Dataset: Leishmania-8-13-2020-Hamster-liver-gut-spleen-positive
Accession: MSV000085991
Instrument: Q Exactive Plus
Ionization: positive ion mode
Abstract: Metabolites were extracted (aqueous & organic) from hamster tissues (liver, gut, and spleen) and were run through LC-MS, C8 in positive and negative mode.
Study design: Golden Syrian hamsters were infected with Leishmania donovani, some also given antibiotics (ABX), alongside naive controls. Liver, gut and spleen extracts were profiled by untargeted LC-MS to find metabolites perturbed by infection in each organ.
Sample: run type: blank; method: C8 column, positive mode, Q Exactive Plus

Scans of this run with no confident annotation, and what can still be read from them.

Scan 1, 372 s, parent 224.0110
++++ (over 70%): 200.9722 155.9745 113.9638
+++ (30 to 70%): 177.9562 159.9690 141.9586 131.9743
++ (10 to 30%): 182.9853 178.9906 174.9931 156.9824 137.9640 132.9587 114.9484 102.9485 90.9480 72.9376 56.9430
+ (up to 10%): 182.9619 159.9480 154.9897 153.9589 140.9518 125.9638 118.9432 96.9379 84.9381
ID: Likely inorganic or metal-containing ion.

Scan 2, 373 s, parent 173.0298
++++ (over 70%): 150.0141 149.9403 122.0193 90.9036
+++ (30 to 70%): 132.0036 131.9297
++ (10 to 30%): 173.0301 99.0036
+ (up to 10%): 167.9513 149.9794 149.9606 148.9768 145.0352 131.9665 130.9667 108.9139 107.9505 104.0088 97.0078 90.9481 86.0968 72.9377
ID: Likely inorganic or metal-containing ion.

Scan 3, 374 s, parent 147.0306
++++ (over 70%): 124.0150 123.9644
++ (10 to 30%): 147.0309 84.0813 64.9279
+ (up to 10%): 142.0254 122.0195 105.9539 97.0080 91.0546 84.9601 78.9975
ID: Likely inorganic or metal-containing ion. This scan alone may not settle the call.
